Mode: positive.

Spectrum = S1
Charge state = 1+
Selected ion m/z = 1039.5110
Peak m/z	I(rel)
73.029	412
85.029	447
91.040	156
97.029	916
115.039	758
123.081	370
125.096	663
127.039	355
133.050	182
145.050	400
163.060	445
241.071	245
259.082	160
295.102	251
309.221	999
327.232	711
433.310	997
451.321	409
Best ion formula, uncertain: C52H79O21+. Eluted at 291 s.
Peak assignments: 73.029 = C3H5O2+; 85.029 = C4H5O2+; 91.040 = C3H7O3+; 97.029 = C5H5O2+; 115.039 = C5H7O3+; 123.081 = C8H11O+; 125.096 = C8H13O+; 127.039 = C6H7O3+; 133.050 = C5H9O4+; 145.050 = C6H9O4+; 163.060 = C6H11O5+; 241.071 = C11H13O6+; 259.082 = C11H15O7+; 295.102 = C11H19O9+; 309.221 = C22H29O+; 327.232 = C22H31O2+; 433.310 = C30H41O2+; 451.321 = C30H43O3+

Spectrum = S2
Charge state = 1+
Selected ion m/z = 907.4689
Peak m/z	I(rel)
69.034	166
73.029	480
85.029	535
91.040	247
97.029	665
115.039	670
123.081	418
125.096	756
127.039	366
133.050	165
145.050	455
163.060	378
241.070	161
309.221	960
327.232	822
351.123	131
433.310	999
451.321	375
Best ion formula, uncertain: C47H71O17+. Eluted at 291 s.
Peak assignments: 69.034 = C4H5O+; 73.029 = C3H5O2+; 85.029 = C4H5O2+; 91.040 = C3H7O3+; 97.029 = C5H5O2+; 115.039 = C5H7O3+; 123.081 = C8H11O+; 125.096 = C8H13O+; 127.039 = C6H7O3+; 133.050 = C5H9O4+; 145.050 = C6H9O4+; 163.060 = C6H11O5+; 241.070 = C11H13O6+; 309.221 = C22H29O+; 327.232 = C22H31O2+; 351.123 = C21H19O5+; 433.310 = C30H41O2+; 451.321 = C30H43O3+

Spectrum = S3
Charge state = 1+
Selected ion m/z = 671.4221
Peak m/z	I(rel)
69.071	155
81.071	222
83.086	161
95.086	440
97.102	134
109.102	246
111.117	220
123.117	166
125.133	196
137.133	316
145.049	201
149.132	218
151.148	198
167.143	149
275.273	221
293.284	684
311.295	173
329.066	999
Ion C32H63O14+, likely [M+H]+ of C32H62O14; structure open. Eluted at 303 s.
Peak assignments: 69.071 = C5H9+; 81.071 = C6H9+; 83.086 = C6H11+; 95.086 = C7H11+; 97.102 = C7H13+; 109.102 = C8H13+; 111.117 = C8H15+; 123.117 = C9H15+; 125.133 = C9H17+; 137.133 = C10H17+; 145.049 = C6H9O4+; 149.132 = C11H17+; 151.148 = C11H19+; 167.143 = C11H19O+; 275.273 = C20H35+; 293.284 = C20H37O+; 311.295 = C20H39O2+

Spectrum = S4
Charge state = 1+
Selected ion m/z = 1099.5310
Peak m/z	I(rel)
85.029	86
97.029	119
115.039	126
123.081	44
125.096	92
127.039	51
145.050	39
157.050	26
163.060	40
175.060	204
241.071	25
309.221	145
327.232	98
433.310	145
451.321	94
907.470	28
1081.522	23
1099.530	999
Ion C52H84NaO23+, likely [M+Na]+ of C52H84O23; structure open. Another ion of the same compound would help confirm this. Eluted at 309 s.
Peak assignments: 85.029 = C4H5O2+; 97.029 = C5H5O2+; 115.039 = C5H7O3+; 123.081 = C8H11O+; 125.096 = C8H13O+; 127.039 = C6H7O3+; 145.050 = C6H9O4+; 157.050 = C7H9O4+; 163.060 = C6H11O5+; 175.060 = C7H11O5+; 241.071 = C11H13O6+; 309.221 = C22H29O+; 327.232 = C22H31O2+; 433.310 = C30H41O2+; 451.321 = C30H43O3+; 1081.522 = C52H82NaO22+ (loss of H2O); 1099.530 = precursor

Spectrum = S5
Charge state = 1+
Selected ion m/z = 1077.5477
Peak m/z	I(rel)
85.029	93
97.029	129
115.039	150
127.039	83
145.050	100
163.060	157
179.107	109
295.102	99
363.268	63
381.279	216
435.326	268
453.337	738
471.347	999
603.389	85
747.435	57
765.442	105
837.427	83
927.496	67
Ion C52H85O23+, likely [M+H]+ of C52H84O23; structure open. Eluted at 310 s.
Peak assignments: 85.029 = C4H5O2+; 97.029 = C5H5O2+; 115.039 = C5H7O3+; 127.039 = C6H7O3+; 145.050 = C6H9O4+; 163.060 = C6H11O5+; 179.107 = C11H15O2+; 295.102 = C11H19O9+; 363.268 = C26H35O+; 381.279 = C26H37O2+; 435.326 = C30H43O2+; 453.337 = C30H45O3+; 471.347 = C30H47O4+; 603.389 = C35H55O8+; 747.435 = C41H63O12+; 765.442 = C41H65O13+; 837.427 = C43H65O16+; 927.496 = C47H75O18+

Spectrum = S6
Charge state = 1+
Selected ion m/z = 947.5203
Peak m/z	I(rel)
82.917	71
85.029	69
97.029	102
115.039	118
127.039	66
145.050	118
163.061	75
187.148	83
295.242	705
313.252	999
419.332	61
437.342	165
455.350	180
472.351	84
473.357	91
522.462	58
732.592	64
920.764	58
Ion C47H79O19+, likely [M+H]+ of C47H78O19; structure open. Eluted at 319 s.
Peak assignments: 85.029 = C4H5O2+; 97.029 = C5H5O2+; 115.039 = C5H7O3+; 127.039 = C6H7O3+; 145.050 = C6H9O4+; 163.061 = C6H11O5+; 187.148 = C14H19+; 295.242 = C22H31+; 313.252 = C22H33O+; 419.332 = C30H43O+; 437.342 = C30H45O2+

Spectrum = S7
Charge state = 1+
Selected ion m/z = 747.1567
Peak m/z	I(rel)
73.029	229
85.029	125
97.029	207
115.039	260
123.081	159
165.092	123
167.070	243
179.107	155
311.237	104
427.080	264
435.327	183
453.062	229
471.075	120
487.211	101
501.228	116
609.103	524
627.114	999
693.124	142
Best ion formula, uncertain: C37H31O17+. Eluted at 323 s.
Peak assignments: 73.029 = C3H5O2+; 85.029 = C4H5O2+; 97.029 = C5H5O2+; 115.039 = C5H7O3+; 123.081 = C8H11O+; 165.092 = C10H13O2+; 167.070 = C9H11O3+; 179.107 = C11H15O2+; 427.080 = C25H15O7+; 609.103 = C33H21O12+; 627.114 = C33H23O13+; 693.124 = C37H25O14+ (loss of 3 H2O)

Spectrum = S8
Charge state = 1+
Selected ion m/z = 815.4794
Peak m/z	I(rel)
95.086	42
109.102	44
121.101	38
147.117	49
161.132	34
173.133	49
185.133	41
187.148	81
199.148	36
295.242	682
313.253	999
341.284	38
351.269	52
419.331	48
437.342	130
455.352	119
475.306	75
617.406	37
Ion C42H71O15+, likely [M+H]+ of C42H70O15; structure open. Eluted at 323 s.
Peak assignments: 95.086 = C7H11+; 109.102 = C8H13+; 147.117 = C11H15+; 173.133 = C13H17+; 185.133 = C14H17+; 187.148 = C14H19+; 295.242 = C22H31+; 313.253 = C22H33O+; 351.269 = C25H35O+; 419.331 = C30H43O+; 437.342 = C30H45O2+; 455.352 = C30H47O3+; 475.306 = C28H43O6+

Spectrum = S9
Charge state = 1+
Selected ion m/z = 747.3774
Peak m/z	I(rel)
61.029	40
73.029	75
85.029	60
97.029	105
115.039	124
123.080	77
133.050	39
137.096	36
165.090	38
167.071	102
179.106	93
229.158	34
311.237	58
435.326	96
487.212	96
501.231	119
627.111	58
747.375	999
Fragments with one fitting formula: 167.071 C9H11O3+, 137.096 C9H13O+, 133.050 C5H9O4+, 123.080 C8H11O+, 115.039 C5H7O3+, 97.029 C5H5O2+, 85.029 C4H5O2+, 73.029 C3H5O2+. Eluted at 324 s.

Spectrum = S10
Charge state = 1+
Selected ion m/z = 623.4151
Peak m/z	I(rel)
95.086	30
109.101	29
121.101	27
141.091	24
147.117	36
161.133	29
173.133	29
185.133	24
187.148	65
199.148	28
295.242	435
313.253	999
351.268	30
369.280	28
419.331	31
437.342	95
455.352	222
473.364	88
Ion C35H59O9+, likely [M+H]+ of C35H58O9; structure open. Eluted at 331 s.
Peak assignments: 187.148 = C14H19+; 295.242 = C22H31+; 313.253 = C22H33O+; 455.352 = C30H47O3+; 473.364 = C30H49O4+

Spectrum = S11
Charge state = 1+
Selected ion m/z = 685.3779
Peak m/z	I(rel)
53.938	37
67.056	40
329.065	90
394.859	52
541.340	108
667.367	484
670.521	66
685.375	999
Precursor loses H2O to 667.367. Eluted at 340 s.

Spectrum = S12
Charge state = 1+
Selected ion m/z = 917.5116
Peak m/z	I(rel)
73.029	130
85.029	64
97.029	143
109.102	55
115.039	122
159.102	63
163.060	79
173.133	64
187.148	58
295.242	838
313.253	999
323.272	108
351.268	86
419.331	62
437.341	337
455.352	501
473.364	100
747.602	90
Ion C46H77O18+, likely [M+H]+ of C46H76O18; structure open. Eluted at 348 s.
Peak assignments: 73.029 = C3H5O2+; 85.029 = C4H5O2+; 97.029 = C5H5O2+; 109.102 = C8H13+; 115.039 = C5H7O3+; 159.102 = C8H15O3+; 163.060 = C6H11O5+; 173.133 = C13H17+; 187.148 = C14H19+; 295.242 = C22H31+; 313.253 = C22H33O+; 351.268 = C25H35O+; 419.331 = C30H43O+; 437.341 = C30H45O2+; 455.352 = C30H47O3+; 473.364 = C30H49O4+

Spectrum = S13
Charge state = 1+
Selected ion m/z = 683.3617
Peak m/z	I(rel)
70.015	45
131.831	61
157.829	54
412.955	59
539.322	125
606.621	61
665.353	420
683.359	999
Best ion formula, uncertain: C33H56NaO13+. Eluted at 349 s.
Peak assignments: 539.322 = C29H47O9+; 665.353 = C33H54NaO12+ (loss of H2O); 683.359 = precursor

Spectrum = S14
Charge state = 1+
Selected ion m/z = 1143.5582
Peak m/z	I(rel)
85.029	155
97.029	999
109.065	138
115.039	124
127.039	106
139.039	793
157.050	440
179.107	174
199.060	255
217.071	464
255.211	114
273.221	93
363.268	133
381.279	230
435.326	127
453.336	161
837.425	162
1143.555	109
Best ion formula, uncertain: C56H87O24+. Eluted at 357 s.
Peak assignments: 85.029 = C4H5O2+; 97.029 = C5H5O2+; 109.065 = C7H9O+; 115.039 = C5H7O3+; 127.039 = C6H7O3+; 139.039 = C7H7O3+; 157.050 = C7H9O4+; 179.107 = C11H15O2+; 199.060 = C9H11O5+; 217.071 = C9H13O6+; 255.211 = C19H27+; 273.221 = C19H29O+; 363.268 = C26H35O+; 381.279 = C26H37O2+; 435.326 = C30H43O2+; 453.336 = C30H45O3+; 837.425 = C43H65O16+; 1143.555 = precursor

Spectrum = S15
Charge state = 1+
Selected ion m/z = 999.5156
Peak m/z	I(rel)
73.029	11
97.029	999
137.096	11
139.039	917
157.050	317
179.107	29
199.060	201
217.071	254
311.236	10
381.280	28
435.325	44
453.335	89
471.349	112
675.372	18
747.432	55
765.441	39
Ion C50H79O20+, likely [M+H]+ of C50H78O20; structure open. Eluted at 358 s.
Peak assignments: 97.029 = C5H5O2+; 139.039 = C7H7O3+; 157.050 = C7H9O4+; 199.060 = C9H11O5+; 217.071 = C9H13O6+; 435.325 = C30H43O2+; 471.349 = C30H47O4+; 747.432 = C41H63O12+

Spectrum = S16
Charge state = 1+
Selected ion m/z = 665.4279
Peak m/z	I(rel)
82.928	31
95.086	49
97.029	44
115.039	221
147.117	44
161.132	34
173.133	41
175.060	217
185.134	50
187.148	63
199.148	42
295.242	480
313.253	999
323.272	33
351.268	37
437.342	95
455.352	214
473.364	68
Fragments with one fitting formula: 115.039 C5H7O3+. Formula candidates: C37H61O10+ (91% of fragment height). Eluted at 362 s.

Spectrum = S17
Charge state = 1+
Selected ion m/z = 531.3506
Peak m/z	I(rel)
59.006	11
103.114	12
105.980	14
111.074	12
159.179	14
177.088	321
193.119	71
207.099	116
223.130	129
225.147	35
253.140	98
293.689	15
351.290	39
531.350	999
No confident match or formula. Eluted at 366 s.

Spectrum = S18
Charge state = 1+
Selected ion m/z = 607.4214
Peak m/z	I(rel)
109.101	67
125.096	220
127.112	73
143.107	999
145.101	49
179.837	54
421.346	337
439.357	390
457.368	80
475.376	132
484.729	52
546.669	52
Ion C35H59O8+, likely [M+H]+ of C35H58O8; structure open. Eluted at 370 s.
Peak assignments: 109.101 = C8H13+; 125.096 = C8H13O+; 127.112 = C8H15O+; 143.107 = C8H15O2+; 145.101 = C11H13+; 439.357 = C30H47O2+; 457.368 = C30H49O3+

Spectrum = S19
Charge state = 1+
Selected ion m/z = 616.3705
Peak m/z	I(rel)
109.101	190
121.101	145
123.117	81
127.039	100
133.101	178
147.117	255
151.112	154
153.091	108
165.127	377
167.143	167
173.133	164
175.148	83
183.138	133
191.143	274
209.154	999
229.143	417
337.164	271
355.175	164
Fragments with one fitting formula: 173.133 C13H17+, 167.143 C11H19O+, 165.127 C11H17O+, 153.091 C9H13O2+, 151.112 C10H15O+, 147.117 C11H15+, 133.101 C10H13+, 127.039 C6H7O3+, 123.117 C9H15+, 121.101 C9H13+, 109.101 C8H13+. Formula candidates: C31H54NO11+ (94% of fragment height). Eluted at 372 s.

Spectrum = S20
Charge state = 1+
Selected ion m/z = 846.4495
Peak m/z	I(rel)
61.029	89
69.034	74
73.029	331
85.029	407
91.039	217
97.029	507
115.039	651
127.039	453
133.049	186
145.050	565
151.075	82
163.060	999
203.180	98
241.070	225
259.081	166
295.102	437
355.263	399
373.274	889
Ion C41H68NO17+, likely [M+NH4]+ of C41H64O17; structure open. This scan alone may not settle the call. Eluted at 378 s.
Peak assignments: 61.029 = C2H5O2+; 69.034 = C4H5O+; 73.029 = C3H5O2+; 85.029 = C4H5O2+; 91.039 = C3H7O3+; 97.029 = C5H5O2+; 115.039 = C5H7O3+; 127.039 = C6H7O3+; 133.049 = C5H9O4+; 145.050 = C6H9O4+; 151.075 = C9H11O2+; 163.060 = C6H11O5+; 203.180 = C15H23+; 241.070 = C11H13O6+; 259.081 = C11H15O7+; 295.102 = C11H19O9+; 355.263 = C24H35O2+; 373.274 = C24H37O3+

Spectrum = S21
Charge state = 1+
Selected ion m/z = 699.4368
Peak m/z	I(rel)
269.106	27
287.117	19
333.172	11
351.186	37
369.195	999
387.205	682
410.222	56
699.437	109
Formula candidates: C43H59N2O6+ (94% of fragment height). Eluted at 379 s.

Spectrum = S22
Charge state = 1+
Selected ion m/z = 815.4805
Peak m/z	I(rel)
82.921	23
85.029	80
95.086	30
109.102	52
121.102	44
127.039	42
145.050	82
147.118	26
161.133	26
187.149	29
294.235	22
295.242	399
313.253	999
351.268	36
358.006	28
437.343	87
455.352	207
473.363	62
Ion C42H71O15+, likely [M+H]+ of C42H70O15; structure open. Eluted at 380 s.
Peak assignments: 85.029 = C4H5O2+; 109.102 = C8H13+; 121.102 = C9H13+; 127.039 = C6H7O3+; 145.050 = C6H9O4+; 295.242 = C22H31+; 313.253 = C22H33O+; 437.343 = C30H45O2+; 455.352 = C30H47O3+; 473.363 = C30H49O4+

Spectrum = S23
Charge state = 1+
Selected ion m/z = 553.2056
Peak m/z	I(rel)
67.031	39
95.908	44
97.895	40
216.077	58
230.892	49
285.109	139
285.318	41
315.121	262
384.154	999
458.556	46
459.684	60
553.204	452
Formula candidates: C23H38O13P+ (64% of fragment height). Eluted at 382 s.

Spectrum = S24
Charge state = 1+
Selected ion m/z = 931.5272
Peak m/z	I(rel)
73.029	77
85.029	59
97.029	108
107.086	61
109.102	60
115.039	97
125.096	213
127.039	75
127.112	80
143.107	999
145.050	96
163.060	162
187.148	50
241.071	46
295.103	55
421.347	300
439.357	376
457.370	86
Tentatively CC(C)(OC1OC(CO)C(O)C(O)C1O)C1CCC(C)(C2C(O)CC3(C)C4CCC5C(C)(C)C(OC6OCC(O)C(O)C6OC6OC(CO)C(O)C(O)C6O)CCC56CC46CCC23C)O1 or a related isomer (C47H78O18, [M+H]+). Eluted at 385 s.
Peak assignments: 73.029 = C3H5O2+; 85.029 = C4H5O2+; 97.029 = C5H5O2+; 107.086 = C8H11+; 109.102 = C8H13+; 115.039 = C5H7O3+; 125.096 = C8H13O+; 127.039 = C6H7O3+; 127.112 = C8H15O+; 143.107 = C8H15O2+; 145.050 = C6H9O4+; 163.060 = C6H11O5+; 187.148 = C14H19+; 241.071 = C11H13O6+; 295.103 = C11H19O9+; 421.347 = C30H45O+; 439.357 = C30H47O2+

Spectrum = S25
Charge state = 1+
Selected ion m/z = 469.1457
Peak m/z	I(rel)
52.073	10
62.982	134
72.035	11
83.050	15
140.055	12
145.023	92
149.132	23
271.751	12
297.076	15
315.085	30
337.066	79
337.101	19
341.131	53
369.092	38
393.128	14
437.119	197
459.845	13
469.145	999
Precursor loses CH4O to 437.119. Fragments with one fitting formula: 149.132 C11H17+, 83.050 C5H7O+. Eluted at 392 s.

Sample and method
Organism: Ratibida pinnata
MS platform: Orbitrap Fusion
Study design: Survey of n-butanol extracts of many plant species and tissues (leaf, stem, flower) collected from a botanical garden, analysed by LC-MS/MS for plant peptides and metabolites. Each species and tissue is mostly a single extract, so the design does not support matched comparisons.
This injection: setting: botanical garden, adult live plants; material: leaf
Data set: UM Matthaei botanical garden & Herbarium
Tags: Plant peptides
